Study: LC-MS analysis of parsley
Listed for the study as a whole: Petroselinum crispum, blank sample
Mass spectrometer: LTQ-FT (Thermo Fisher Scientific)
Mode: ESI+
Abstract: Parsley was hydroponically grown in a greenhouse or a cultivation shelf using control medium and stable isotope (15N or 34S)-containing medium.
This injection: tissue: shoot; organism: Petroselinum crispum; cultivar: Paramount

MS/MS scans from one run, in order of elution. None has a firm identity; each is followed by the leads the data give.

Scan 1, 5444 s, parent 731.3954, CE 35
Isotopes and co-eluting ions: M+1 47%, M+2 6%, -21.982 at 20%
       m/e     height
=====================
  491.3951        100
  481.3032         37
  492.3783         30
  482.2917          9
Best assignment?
Ion formula probably C38H60NaO12+. This scan alone may not settle the call. Estimated probability 0.72.
Peak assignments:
491.3951 C27H55O7+

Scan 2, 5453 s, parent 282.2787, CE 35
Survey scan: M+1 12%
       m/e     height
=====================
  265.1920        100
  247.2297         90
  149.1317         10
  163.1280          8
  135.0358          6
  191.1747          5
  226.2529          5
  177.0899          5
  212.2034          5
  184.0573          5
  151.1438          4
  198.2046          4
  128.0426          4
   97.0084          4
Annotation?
Ion formula probably C18H36NO+. This scan alone may not settle the call. Some main peaks are unassigned, so the spectrum may be mixed.

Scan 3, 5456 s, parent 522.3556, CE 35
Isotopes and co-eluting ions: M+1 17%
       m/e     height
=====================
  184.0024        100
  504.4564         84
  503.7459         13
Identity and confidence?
Ion formula probably C26H53NO7P+. This scan alone may not settle the call.

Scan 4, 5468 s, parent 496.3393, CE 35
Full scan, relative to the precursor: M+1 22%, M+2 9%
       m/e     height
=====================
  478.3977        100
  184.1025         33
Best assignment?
Ion formula probably C24H51NO7P+. This scan alone may not settle the call. Some main peaks are unassigned, so the spectrum may be mixed.

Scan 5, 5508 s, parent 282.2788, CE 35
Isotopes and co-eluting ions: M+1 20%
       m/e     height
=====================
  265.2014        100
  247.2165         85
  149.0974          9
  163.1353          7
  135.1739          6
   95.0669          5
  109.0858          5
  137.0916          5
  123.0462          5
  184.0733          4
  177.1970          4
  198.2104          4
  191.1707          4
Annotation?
Ion formula probably C18H36NO+. Some main peaks are unassigned, so the spectrum may be mixed.

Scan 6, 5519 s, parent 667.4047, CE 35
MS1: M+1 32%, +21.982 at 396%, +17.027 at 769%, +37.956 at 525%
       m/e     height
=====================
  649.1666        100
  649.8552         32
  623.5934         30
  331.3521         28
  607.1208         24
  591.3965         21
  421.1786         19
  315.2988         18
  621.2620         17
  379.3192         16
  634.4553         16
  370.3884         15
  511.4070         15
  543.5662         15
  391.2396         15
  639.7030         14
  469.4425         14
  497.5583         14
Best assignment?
Ion formula probably C36H59O11+. This ion alone may not settle the call. Some main peaks are unassigned, so the spectrum may be mixed.

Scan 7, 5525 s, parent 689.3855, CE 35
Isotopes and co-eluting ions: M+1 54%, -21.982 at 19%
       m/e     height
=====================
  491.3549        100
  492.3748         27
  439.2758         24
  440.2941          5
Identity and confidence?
Ion formula probably C36H58NaO11+. This scan alone may not settle the call.

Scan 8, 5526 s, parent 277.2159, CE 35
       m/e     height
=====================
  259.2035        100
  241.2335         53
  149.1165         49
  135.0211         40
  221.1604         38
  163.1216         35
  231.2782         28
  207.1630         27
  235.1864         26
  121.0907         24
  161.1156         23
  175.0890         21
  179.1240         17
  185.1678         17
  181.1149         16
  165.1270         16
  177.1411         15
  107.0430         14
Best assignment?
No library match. No formula scored well.

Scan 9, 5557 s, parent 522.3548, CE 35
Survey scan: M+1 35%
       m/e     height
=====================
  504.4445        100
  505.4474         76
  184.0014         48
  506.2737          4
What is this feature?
Ion formula probably C26H53NO7P+. This scan alone may not settle the call. Some main peaks are unassigned, so the spectrum may be mixed.

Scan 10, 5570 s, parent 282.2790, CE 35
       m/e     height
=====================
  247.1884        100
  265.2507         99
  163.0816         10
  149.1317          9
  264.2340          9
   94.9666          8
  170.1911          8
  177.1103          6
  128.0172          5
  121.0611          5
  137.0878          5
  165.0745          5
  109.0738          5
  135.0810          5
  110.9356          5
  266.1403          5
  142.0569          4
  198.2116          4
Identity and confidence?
Ion formula probably C18H36NO+. Some main peaks are unassigned, so the spectrum may be mixed.

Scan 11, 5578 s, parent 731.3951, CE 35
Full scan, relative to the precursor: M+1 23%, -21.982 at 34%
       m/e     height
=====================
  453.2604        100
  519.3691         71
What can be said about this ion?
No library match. Candidate ion formulas, none certain: C42H60NaO7S+ 0.52; C38H60NaO12+ 0.17. Top candidate: [M+Na]+ of C42H60O7S.

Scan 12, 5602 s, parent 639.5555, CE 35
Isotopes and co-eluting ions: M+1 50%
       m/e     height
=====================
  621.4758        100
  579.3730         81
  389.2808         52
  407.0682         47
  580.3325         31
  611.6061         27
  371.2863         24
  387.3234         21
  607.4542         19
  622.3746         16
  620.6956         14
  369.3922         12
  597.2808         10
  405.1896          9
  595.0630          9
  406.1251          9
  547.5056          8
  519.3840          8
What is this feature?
Ion formula probably C39H75O6+. This scan alone may not settle the call. Some main peaks are unassigned, so the spectrum may be mixed.

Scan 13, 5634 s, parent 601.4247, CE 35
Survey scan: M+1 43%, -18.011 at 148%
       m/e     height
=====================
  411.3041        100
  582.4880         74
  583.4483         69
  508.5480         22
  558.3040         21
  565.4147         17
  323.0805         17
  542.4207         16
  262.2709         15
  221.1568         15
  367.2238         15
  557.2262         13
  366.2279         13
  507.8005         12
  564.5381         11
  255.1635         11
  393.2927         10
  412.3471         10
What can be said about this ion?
Ion formula probably C40H57O4+. This scan alone may not settle the call. Some main peaks are unassigned, so the spectrum may be mixed.

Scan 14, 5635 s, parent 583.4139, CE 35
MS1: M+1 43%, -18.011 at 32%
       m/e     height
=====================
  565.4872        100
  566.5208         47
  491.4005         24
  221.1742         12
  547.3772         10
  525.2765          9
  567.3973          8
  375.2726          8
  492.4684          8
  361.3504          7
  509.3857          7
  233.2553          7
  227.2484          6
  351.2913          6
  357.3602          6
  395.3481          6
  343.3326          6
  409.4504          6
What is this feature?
Ion formula probably C40H55O3+. This ion alone may not settle the call. Some main peaks are unassigned, so the spectrum may be mixed.

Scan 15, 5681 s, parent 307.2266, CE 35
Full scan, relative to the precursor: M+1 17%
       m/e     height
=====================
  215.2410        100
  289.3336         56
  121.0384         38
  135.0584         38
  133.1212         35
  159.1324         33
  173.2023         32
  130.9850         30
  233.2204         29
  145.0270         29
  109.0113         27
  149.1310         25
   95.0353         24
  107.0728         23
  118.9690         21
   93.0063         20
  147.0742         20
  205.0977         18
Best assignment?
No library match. No formula scored well. By mass alone: 95.0353 C3H3N4+.

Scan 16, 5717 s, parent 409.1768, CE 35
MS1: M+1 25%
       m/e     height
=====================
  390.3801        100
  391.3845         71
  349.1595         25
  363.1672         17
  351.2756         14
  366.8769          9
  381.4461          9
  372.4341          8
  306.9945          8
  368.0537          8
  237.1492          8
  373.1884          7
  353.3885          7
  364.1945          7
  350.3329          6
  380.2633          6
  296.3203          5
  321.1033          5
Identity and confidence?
Ion formula probably C23H30KO4+. This ion alone may not settle the call. Some main peaks are unassigned, so the spectrum may be mixed.

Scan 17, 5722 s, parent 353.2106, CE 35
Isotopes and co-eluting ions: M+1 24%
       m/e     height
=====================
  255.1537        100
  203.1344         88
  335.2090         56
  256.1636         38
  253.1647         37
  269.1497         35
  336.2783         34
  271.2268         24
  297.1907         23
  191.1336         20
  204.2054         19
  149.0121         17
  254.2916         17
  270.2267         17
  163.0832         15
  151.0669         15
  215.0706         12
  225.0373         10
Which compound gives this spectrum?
Ion formula probably C23H29O3+. This ion alone may not settle the call. Some main peaks are unassigned, so the spectrum may be mixed.

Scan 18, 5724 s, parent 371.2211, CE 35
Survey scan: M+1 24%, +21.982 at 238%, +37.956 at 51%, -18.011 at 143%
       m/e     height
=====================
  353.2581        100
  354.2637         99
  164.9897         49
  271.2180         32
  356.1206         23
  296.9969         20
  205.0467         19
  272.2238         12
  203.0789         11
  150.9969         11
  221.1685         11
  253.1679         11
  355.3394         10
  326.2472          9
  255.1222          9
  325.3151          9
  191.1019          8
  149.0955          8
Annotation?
Ion formula probably C23H31O4+. This scan alone may not settle the call. Some main peaks are unassigned, so the spectrum may be mixed.

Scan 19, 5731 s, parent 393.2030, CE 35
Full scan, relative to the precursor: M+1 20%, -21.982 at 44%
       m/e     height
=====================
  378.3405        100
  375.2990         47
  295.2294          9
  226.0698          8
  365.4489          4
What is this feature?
Ion formula probably C23H30NaO4+. This ion alone may not settle the call. Some main peaks are unassigned, so the spectrum may be mixed.

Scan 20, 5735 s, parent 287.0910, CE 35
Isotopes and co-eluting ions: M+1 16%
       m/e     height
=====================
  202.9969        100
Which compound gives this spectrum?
Ion formula probably C16H15O5+. Class: Coumarins and derivatives. This scan alone may not settle the call. Estimated probability 0.77.
Possible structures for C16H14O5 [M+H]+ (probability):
Oxypeucedanin, CC1(C)OC1COc1c2ccoc2cc2oc(=O)ccc12 (21%)
none of these (79%)

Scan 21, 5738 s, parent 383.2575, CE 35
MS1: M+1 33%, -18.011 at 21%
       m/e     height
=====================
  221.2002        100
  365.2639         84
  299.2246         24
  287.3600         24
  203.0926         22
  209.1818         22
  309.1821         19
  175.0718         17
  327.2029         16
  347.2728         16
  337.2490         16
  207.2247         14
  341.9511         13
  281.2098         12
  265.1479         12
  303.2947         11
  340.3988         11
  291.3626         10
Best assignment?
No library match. No formula scored well. Neutral losses: C6H8O6 to 207.2247.

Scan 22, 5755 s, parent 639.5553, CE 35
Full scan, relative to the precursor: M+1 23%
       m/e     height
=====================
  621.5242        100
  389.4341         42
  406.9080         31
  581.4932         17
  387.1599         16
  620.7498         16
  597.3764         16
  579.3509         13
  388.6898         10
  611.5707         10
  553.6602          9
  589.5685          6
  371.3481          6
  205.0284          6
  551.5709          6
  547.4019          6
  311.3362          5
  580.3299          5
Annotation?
Ion formula probably C39H75O6+. This scan alone may not settle the call. Some main peaks are unassigned, so the spectrum may be mixed.

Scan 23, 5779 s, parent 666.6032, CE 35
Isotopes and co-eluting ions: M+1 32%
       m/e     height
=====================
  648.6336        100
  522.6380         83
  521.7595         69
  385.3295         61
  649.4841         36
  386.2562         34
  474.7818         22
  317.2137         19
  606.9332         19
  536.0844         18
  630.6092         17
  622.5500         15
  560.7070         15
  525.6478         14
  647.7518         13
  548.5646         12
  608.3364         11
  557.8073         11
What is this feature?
Ion formula probably C41H80NO5+. This scan alone may not settle the call. Some main peaks are unassigned, so the spectrum may be mixed.

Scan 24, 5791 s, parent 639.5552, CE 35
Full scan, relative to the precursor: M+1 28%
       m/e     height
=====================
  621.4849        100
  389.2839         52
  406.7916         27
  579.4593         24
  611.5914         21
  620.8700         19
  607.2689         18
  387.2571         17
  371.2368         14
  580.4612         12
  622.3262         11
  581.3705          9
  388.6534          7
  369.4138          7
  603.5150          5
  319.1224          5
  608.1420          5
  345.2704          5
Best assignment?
Ion formula probably C39H75O6+. This scan alone may not settle the call. Some main peaks are unassigned, so the spectrum may be mixed.

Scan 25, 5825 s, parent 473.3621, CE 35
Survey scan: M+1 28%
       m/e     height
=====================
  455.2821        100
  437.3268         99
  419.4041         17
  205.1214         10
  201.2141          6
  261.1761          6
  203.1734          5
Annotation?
Ion formula probably C30H49O4+. Some main peaks are unassigned, so the spectrum may be mixed.
